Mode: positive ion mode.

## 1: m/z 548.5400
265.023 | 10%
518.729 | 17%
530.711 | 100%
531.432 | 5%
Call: Composition C36H70NO2+; not identified further. This scan alone may not settle the call. Much of the strong signal is not assigned to this ion. Retention 59.6 min.

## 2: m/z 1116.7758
97.029 | 2%
252.269 | 12% = C17H34N+
264.269 | 100% = C18H34N+
282.280 | 14% = C18H36NO+
292.300 | 2%
600.609 | 2%
612.609 | 6%
614.625 | 7% = C42H80NO+
630.619 | 9% = C42H80NO2+
Call: Tentatively iGb3Cer d18:1/24:1, CCCCCCCCC=CCCCCCCCCCCCCCC(=O)NC(COC1OC(CO)C(OC2OC(CO)C(O)C(OC3OC(CO)C(O)C(O)C3O)C2O)C(O)C1O)C(O)C=CCCCCCCCCCCCCC or a related isomer (C60H111NO18, [M+H-H2O]+). Likely class: Sphingolipids. Estimated probability 0.51. Retention 59.9 min.

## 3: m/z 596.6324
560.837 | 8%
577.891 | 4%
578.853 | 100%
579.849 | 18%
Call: Tentative composition C39H82NO2+. This scan alone may not settle the call. Retention 60.2 min.

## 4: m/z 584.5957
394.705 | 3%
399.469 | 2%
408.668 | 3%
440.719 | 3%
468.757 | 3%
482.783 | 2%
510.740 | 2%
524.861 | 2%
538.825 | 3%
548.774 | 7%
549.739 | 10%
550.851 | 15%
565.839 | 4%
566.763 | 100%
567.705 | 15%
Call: Tentative composition C37H78NO3+. This scan alone may not settle the call. Much of the strong signal is not assigned to this ion. Retention 59.9 min.

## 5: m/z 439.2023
327.079 | 98% = C18H16O4P+
383.141 | 100% = C22H24O4P+
439.204 | 40% = C26H32O4P+ (precursor)
Call: C26H32O4P+; most likely C26H31O4P as [M+H]+. No structure assigned. Estimated probability 0.78. Retention 59.5 min.
Structure candidates for C26H31O4P [M+H]+, most likely first: bis(4-tert-butylphenyl) phenyl phosphate, CC(C)(C)c1ccc(OP(=O)(Oc2ccccc2)Oc2ccc(C(C)(C)C)cc2)cc1 (0.30); bis(2-tert-butylphenyl) phenyl phosphate, CC(C)(C)c1ccccc1OP(=O)(Oc1ccccc1)Oc1ccccc1C(C)(C)C (0.12); (2,4-ditert-butylphenyl) diphenyl phosphate, CC(C)(C)c1ccc(OP(=O)(Oc2ccccc2)Oc2ccccc2)c(C(C)(C)C)c1 (0.03); something else (0.55)

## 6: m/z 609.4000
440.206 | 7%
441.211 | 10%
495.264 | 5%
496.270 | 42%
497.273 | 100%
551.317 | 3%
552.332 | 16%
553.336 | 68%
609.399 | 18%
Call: Ranked ion formulas (unconfirmed): C34H57O9+ (score 0.19, explains 79%). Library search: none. Retention 59.5 min.

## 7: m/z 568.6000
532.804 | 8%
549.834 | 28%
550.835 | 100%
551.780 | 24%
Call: Reads as inorganic or metal-containing ion. Estimated probability 0.80. Retention 60.0 min.

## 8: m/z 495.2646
327.078 | 9% = C18H16O4P+
383.141 | 45% = C22H24O4P+
439.204 | 100% = C26H32O4P+
495.266 | 87% = C30H40O4P+ (precursor)
Call: [M+H]+ of C30H39O4P; best candidate, uncertain: tris(4-tert-butylphenyl) phosphate, CC(C)(C)c1ccc(OP(=O)(Oc2ccc(C(C)(C)C)cc2)Oc2ccc(C(C)(C)C)cc2)cc1. Likely class: Organic phosphoric acids and derivatives. Estimated probability 0.53. Retention 59.4 min.
Structure candidates for C30H39O4P [M+H]+, most likely first: tris(4-tert-butylphenyl) phosphate, CC(C)(C)c1ccc(OP(=O)(Oc2ccc(C(C)(C)C)cc2)Oc2ccc(C(C)(C)C)cc2)cc1 (0.53); Tris(tert-butylphenyl) phosphate, CC(C)(C)c1ccccc1OP(=O)(Oc1ccccc1C(C)(C)C)Oc1ccccc1C(C)(C)C (0.09); tris[4-(2-methylpropyl)phenyl] phosphate, CC(C)Cc1ccc(OP(=O)(Oc2ccc(CC(C)C)cc2)Oc2ccc(CC(C)C)cc2)cc1 (0.06); something else (0.32)

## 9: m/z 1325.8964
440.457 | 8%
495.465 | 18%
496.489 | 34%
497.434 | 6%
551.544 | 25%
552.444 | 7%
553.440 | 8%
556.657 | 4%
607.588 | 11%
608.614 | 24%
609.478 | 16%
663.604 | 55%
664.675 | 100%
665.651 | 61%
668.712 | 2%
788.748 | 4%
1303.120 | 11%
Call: Tentative composition C84H127O8P2+. This ion alone may not settle the call. Much of the strong signal is not assigned to this ion. Retention 59.5 min.

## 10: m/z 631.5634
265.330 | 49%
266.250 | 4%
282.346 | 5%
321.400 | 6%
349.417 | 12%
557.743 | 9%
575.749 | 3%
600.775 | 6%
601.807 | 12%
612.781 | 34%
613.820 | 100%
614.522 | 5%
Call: Tentative composition C41H75O4+. This scan alone may not settle the call. Much of the strong signal is not assigned to this ion. Retention 59.9 min.

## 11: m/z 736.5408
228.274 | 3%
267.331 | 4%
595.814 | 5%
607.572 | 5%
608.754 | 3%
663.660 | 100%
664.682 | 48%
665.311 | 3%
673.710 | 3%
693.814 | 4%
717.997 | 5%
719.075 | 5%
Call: Tentative composition C51H71NNaO+. This scan alone may not settle the call. Much of the strong signal is not assigned to this ion. Retention 59.8 min.

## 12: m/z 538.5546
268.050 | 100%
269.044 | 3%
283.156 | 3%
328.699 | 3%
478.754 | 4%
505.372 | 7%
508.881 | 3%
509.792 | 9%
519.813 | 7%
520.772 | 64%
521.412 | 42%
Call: Tentative composition C35H72NO2+. Retention 60.0 min.

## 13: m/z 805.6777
184.137 | 100%
185.107 | 16% = C12H13N2+
246.281 | 3%
621.782 | 4%
665.796 | 32%
748.830 | 3%
763.735 | 5%
788.885 | 12%
Call: Tentative composition C45H94N2O7P+. This scan alone may not settle the call. Estimated probability 0.75. Retention 60.0 min.

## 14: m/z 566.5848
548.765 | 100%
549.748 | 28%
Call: Composition C37H76NO2+; not identified further. This scan alone may not settle the call. Retention 59.8 min.

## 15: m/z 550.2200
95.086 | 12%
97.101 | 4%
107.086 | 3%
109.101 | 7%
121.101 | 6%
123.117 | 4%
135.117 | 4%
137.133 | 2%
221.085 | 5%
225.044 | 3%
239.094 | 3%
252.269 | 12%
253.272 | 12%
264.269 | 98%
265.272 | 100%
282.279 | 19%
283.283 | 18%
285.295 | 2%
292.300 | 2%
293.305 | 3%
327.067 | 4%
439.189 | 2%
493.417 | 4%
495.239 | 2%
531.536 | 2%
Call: Fragments with one fitting formula: 121.101 C9H13+, 109.101 C8H13+, 95.086 C7H11+. No confident formula. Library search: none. Retention 59.5 min.

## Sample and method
Organism: Homo sapiens
Instrument: LTQ Orbitrap Velos
Material: primary human airway epithelial cells
Time: 24 h
Treatment: mock infection
Method: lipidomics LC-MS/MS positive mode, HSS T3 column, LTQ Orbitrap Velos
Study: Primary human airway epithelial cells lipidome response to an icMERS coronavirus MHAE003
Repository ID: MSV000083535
